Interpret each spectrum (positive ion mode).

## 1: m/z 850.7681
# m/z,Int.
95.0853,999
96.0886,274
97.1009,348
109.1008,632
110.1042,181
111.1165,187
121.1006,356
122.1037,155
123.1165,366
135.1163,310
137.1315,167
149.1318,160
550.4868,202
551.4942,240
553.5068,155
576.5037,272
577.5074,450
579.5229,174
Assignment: Tentative composition C53H102NO6+. The selected precursor is its M+2 isotope peak. (p = 0.65). Eluted at 70.8 min.

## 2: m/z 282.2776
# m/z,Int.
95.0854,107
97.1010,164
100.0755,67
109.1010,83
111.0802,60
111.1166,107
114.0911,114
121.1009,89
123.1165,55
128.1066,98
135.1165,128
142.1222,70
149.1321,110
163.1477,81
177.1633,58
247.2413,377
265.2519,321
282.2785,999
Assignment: A weak lead: FA 18:1 amide, C18H35NO, [M+H]+. (p = 0.50). Eluted at 70.8 min.
Peaks:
282.2785 C18H36NO+ (precursor)
265.2519 C18H33O+ loss of NH3
247.2413 C18H31+ loss of H2O + NH3
149.1321 C11H17+ loss of C7H19NO
142.1222 C8H16NO+ loss of C10H20
135.1165 C10H15+ loss of C8H21NO
128.1066 C7H14NO+ loss of C11H22
123.1165 C9H15+ loss of C9H21NO
121.1009 C9H13+ loss of C9H23NO
114.0911 C6H12NO+ loss of C12H24
111.1166 C8H15+ loss of C10H21NO
111.0802 C7H11O+ loss of C11H25N
109.1010 C8H13+ loss of C10H23NO
100.0755 C5H10NO+ loss of C13H26
97.1010 C7H13+ loss of C11H23NO
95.0854 C7H11+ loss of C11H25NO

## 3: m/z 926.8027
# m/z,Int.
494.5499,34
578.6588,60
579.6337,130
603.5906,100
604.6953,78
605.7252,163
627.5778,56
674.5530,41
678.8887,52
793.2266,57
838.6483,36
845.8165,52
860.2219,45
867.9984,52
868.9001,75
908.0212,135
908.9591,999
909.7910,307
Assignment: Tentative composition C59H106NO6+. The selected precursor is its M+2 isotope peak. Eluted at 70.9 min.

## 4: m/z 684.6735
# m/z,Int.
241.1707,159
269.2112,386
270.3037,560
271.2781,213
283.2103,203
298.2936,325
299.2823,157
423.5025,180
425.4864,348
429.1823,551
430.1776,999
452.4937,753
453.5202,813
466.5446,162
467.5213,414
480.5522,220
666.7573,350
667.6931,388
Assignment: Reads as siloxane background ion. This scan alone may not settle the call. (p = 0.93). Eluted at 70.9 min.

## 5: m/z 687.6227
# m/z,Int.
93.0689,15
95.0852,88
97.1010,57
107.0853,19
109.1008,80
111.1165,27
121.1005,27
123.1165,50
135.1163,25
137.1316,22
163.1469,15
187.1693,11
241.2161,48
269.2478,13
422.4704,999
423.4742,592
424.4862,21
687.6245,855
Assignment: By mass alone: 109.1008 C8H13+, 97.1010 C7H13+, 95.0852 C7H11+. No confident formula. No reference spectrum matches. Eluted at 71.0 min.

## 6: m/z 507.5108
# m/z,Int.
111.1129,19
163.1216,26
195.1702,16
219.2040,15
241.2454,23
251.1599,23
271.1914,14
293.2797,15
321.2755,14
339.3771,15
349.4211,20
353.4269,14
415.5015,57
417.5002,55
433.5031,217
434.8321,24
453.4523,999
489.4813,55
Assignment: Tentative composition C34H67O2+. This scan alone may not settle the call. Much of the strong signal is not assigned to this ion. Eluted at 71.1 min.

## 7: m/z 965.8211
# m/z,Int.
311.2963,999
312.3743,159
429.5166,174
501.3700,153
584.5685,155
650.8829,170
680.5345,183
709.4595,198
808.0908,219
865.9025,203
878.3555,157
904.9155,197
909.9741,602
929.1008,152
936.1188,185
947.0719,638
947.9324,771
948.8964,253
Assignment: Tentative composition C61H109N2O6+. This ion alone may not settle the call. Eluted at 71.2 min.

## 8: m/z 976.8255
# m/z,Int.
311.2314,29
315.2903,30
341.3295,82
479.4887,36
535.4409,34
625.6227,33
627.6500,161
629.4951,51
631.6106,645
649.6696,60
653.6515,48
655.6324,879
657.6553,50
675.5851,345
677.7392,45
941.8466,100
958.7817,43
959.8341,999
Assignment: Tentative composition C63H110NO6+. Eluted at 71.3 min.

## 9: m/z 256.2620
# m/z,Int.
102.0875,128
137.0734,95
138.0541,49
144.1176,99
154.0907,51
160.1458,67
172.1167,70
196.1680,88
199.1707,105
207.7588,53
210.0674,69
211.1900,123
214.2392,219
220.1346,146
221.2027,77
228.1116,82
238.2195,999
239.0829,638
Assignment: Tentative composition C16H34NO+. This scan alone may not settle the call. Much of the strong signal is not assigned to this ion. Eluted at 71.3 min.

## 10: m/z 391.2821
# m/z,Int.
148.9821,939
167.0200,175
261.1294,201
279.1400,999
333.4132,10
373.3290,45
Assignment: Tentative composition C24H39O4+. This scan alone may not settle the call. Much of the strong signal is not assigned to this ion. Eluted at 71.3 min.

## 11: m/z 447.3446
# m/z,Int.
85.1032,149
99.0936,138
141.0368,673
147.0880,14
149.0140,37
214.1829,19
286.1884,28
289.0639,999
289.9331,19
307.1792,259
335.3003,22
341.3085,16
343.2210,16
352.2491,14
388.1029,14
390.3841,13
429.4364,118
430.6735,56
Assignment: Tentative composition C28H47O4+. This scan alone may not settle the call. Much of the strong signal is not assigned to this ion. Eluted at 71.3 min.

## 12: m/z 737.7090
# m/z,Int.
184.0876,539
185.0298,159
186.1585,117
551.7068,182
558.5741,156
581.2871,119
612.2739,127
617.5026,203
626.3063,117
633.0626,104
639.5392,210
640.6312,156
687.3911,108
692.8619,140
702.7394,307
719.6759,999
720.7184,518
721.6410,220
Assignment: Tentative composition C46H93N2O4+. This ion alone may not settle the call. Eluted at 71.4 min.

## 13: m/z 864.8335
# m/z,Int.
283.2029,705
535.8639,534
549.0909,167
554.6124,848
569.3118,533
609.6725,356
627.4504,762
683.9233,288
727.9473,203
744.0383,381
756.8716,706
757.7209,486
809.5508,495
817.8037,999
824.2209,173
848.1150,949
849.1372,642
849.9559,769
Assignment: Tentative composition C55H110NO5+. This scan alone may not settle the call. Eluted at 71.4 min.

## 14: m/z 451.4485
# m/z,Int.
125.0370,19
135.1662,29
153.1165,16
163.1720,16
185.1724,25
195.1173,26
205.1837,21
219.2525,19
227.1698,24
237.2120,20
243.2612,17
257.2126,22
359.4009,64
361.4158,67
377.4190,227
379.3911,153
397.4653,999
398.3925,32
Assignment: Tentative composition C30H59O2+. This scan alone may not settle the call. Much of the strong signal is not assigned to this ion. Eluted at 71.4 min.

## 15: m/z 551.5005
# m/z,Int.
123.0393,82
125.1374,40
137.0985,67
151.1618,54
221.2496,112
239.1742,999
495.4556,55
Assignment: The ion is C35H67O4+. This scan alone may not settle the call. Eluted at 71.5 min.

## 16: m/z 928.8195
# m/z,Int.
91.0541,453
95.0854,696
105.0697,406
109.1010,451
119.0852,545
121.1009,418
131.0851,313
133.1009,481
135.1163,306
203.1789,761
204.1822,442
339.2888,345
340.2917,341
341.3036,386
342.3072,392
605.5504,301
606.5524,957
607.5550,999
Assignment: Tentative composition C59H108NO6+. The selected precursor is its M+2 isotope peak. (p = 0.66). Eluted at 71.5 min.

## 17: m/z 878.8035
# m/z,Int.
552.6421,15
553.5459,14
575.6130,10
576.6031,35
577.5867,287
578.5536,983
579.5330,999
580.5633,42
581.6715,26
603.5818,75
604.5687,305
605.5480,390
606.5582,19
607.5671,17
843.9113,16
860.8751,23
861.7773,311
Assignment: Tentative composition C55H106NO6+. The selected precursor is its M+2 isotope peak. (p = 0.80). Eluted at 71.5 min.

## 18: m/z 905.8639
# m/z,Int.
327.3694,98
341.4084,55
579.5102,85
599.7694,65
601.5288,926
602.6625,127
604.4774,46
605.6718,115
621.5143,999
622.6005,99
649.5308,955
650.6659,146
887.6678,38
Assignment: Tentative composition C57H113N2O5+. This ion alone may not settle the call. Eluted at 71.6 min.

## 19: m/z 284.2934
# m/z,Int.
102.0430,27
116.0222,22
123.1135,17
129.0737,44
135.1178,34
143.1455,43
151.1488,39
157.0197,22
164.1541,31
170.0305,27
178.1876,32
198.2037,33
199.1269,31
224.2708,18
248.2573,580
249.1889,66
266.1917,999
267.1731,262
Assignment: Tentative composition C18H38NO+. Eluted at 71.6 min.

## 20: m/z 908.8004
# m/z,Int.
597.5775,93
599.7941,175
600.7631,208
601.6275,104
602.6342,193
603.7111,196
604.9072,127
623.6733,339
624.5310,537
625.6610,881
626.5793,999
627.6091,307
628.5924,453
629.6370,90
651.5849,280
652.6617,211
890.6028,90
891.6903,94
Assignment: Tentative composition C59H106NO5+. This ion alone may not settle the call. (p = 0.50). Eluted at 71.7 min.
Peaks:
652.6617 C42H86NO3+
628.5924 C46H76+•
627.6091 C43H79O2+
625.6610 C45H85+
624.5310 C41H70NO3+
601.6275 C42H81O+
597.5775 C38H77O4+

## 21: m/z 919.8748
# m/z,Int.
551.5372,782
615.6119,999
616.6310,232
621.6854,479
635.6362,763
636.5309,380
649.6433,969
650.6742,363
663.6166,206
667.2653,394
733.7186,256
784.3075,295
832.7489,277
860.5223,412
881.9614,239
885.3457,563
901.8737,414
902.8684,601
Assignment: Tentative composition C58H115N2O5+. This scan alone may not settle the call. Eluted at 71.8 min.

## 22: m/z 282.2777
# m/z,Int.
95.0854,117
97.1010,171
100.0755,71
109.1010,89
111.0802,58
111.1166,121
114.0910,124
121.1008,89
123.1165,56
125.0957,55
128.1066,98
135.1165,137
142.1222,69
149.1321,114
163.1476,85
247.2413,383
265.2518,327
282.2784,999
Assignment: A weak lead: FA 18:1 amide, C18H35NO, [M+H]+. (p = 0.51). Eluted at 71.8 min.
Peaks:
282.2784 C18H36NO+ (precursor)
265.2518 C18H33O+ loss of NH3
247.2413 C18H31+ loss of H2O + NH3
149.1321 C11H17+ loss of C7H19NO
142.1222 C8H16NO+ loss of C10H20
135.1165 C10H15+ loss of C8H21NO
128.1066 C7H14NO+ loss of C11H22
125.0957 C8H13O+ loss of C10H23N
123.1165 C9H15+ loss of C9H21NO
121.1008 C9H13+ loss of C9H23NO
114.0910 C6H12NO+ loss of C12H24
111.1166 C8H15+ loss of C10H21NO
111.0802 C7H11O+ loss of C11H25N
109.1010 C8H13+ loss of C10H23NO
100.0755 C5H10NO+ loss of C13H26
97.1010 C7H13+ loss of C11H23NO
95.0854 C7H11+ loss of C11H25NO

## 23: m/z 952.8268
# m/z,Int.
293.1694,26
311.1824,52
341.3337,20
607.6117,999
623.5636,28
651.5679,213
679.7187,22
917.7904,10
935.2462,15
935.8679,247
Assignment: The ion is C61H110NO6+. This scan alone may not settle the call. Eluted at 71.9 min.

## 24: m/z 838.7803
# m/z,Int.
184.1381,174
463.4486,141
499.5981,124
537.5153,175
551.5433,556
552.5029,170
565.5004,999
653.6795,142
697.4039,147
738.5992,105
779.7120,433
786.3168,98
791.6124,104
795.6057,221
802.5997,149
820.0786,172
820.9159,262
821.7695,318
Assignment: Tentative composition C52H104NO6+. Eluted at 71.9 min.

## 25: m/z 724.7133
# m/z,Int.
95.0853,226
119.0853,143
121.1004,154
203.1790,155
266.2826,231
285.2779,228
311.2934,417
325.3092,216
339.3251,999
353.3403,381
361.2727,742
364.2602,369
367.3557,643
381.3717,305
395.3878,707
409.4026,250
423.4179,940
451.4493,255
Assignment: Tentative composition C46H94NO4+. (p = 0.80). Eluted at 72.0 min.
Peaks:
451.4493 C30H59O2+
423.4179 C28H55O2+
409.4026 C27H53O2+
395.3878 C26H51O2+
381.3717 C25H49O2+
367.3557 C24H47O2+
353.3403 C23H45O2+
339.3251 C22H43O2+
325.3092 C21H41O2+
311.2934 C20H39O2+
285.2779 C18H37O2+
266.2826 C18H36N+
203.1790 C15H23+
121.1004 C9H13+
119.0853 C9H11+
95.0853 C7H11+

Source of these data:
Source: Mus musculus
Acquired on: LTQ Orbitrap Velos
Sample metadata: extract: MPLEx chloroform/methanol, lipid phase; time: 2 days; method: LC-MS/MS lipidomics, positive mode, C18 150 mm; material: brain cortex; strain: C57BL/6J; treatment: West Nile virus E218A mutant
Data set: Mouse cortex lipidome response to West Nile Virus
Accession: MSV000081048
